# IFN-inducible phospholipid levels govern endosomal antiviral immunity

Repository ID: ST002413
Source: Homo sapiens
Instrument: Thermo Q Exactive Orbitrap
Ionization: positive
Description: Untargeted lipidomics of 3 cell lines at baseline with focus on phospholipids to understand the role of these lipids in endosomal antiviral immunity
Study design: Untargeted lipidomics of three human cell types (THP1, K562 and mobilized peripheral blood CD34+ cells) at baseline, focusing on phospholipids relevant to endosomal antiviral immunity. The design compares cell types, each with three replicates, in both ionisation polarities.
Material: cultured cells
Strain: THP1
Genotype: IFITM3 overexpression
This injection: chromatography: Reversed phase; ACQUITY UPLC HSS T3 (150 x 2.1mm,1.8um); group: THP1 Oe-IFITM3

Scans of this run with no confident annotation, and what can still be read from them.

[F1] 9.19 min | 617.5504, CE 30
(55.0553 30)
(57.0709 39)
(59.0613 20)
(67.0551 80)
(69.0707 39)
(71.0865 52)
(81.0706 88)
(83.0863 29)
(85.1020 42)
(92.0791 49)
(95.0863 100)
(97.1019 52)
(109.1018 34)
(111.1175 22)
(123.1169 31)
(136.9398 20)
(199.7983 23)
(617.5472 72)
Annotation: Small ions: 123.1169 C9H15+, 111.1175 C8H15+, 109.1018 C8H13+, 97.1019 C7H13+, 95.0863 C7H11+, 85.1020 C6H13+, 83.0863 C6H11+, 81.0706 C6H9+, 69.0707 C5H9+.

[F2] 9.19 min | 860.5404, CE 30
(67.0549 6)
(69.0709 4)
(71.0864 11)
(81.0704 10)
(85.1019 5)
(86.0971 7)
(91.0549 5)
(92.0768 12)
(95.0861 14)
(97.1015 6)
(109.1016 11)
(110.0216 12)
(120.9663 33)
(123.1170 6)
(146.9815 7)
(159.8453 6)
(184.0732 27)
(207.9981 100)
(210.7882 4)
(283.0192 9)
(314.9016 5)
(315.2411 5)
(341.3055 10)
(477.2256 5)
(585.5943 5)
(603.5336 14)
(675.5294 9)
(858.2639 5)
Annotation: A weak lead: PS 40:5, C46H80NO10P, [M+Na]+.
Peaks:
  603.5336 C37H72NaO4+
  341.3055 C21H41O3+
  207.9981 C3H8NNaO6P+
  146.9815 C2H5NaO4P+
  123.1170 C9H15+
  110.0216 C3H5NNaO2+
  109.1016 C8H13+
  97.1015 C7H13+
  95.0861 C7H11+
  91.0549 C7H7+
  86.0971 C5H12N+
  85.1019 C6H13+
  81.0704 C6H9+
  71.0864 C5H11+
  69.0709 C5H9+
  67.0549 C5H7+

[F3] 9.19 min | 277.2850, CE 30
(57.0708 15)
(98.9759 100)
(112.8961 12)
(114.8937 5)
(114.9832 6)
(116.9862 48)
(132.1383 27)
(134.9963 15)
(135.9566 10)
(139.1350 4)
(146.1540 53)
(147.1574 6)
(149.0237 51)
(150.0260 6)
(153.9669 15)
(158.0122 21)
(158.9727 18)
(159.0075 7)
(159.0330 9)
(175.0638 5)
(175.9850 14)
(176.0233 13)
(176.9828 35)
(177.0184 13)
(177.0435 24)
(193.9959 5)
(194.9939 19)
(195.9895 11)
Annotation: Small ions: 146.1540 C8H20NO+, 132.1383 C7H18NO+.

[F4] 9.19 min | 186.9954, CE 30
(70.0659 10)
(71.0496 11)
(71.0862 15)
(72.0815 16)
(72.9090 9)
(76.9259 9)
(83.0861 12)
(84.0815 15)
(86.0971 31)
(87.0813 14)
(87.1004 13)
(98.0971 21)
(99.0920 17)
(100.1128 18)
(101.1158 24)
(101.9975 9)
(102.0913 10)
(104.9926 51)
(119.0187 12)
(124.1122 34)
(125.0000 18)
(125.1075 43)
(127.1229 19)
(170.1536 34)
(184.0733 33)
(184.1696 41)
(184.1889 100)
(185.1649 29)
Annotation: Unassigned.

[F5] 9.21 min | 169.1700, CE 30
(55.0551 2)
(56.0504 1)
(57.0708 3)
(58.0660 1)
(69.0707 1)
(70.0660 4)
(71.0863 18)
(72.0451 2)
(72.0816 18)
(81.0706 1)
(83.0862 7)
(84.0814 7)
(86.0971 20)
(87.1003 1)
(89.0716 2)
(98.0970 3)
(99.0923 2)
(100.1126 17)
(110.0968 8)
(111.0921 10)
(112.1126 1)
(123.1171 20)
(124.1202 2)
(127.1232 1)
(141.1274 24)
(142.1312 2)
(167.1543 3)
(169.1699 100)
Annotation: Tentative composition C10H21N2+.
Peaks:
  169.1699 precursor
  127.1232 C7H15N2+ (C3H6 lost)
  123.1171 C9H15+ (CH6N2 lost)
  112.1126 C7H14N+ (C3H7N lost)
  111.0921 C6H11N2+ (C4H10 lost)
  110.0968 C7H12N+ (C3H9N lost)
  100.1126 C6H14N+ (C4H7N lost)
  99.0923 C5H11N2+ (C5H10 lost)
  98.0970 C6H12N+ (C4H9N lost)
  86.0971 C5H12N+ (C5H9N lost)
  84.0814 C5H10N+ (C5H11N lost)
  83.0862 C6H11+ (C4H10N2 lost)
  81.0706 C6H9+ (C4H12N2 lost)
  72.0816 C4H10N+ (C6H11N lost)
  71.0863 C5H11+ (C5H10N2 lost)
  70.0660 C4H8N+ (C6H13N lost)
  69.0707 C5H9+
  58.0660 C3H8N+
  57.0708 C4H9+
  56.0504 C3H6N+
  55.0551 C4H7+

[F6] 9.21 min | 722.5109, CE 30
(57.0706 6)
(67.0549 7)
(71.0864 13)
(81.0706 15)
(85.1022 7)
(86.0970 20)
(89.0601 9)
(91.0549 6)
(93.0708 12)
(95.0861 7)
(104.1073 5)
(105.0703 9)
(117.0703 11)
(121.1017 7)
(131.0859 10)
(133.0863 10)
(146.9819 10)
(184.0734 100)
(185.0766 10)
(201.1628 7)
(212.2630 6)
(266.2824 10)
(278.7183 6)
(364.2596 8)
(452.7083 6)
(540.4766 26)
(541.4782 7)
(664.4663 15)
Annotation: Tentative composition C41H73NO7P+.
Peaks:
  184.0734 C5H15NO4P+
  131.0859 C10H11+
  121.1017 C9H13+
  117.0703 C9H9+
  105.0703 C8H9+
  104.1073 C5H14NO+
  95.0861 C7H11+
  93.0708 C7H9+
  91.0549 C7H7+
  86.0970 C5H12N+
  85.1022 C6H13+
  81.0706 C6H9+
  71.0864 C5H11+
  67.0549 C5H7+
  57.0706 C4H9+

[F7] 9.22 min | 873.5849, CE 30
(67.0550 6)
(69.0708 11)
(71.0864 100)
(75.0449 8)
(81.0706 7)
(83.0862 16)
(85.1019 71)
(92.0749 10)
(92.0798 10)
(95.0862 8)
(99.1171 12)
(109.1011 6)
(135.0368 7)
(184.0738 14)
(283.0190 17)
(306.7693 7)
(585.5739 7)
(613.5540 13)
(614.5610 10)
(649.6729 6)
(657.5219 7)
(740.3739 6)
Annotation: Small ions: 109.1011 C8H13+, 99.1171 C7H15+, 95.0862 C7H11+, 85.1019 C6H13+, 83.0862 C6H11+, 81.0706 C6H9+, 75.0449 C3H7O2+, 67.0550 C5H7+.

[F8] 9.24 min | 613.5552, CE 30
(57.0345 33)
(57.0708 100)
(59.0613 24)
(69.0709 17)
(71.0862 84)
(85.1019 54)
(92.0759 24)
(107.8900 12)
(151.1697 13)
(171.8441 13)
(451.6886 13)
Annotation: Small ions: 85.1019 C6H13+, 71.0862 C5H11+.
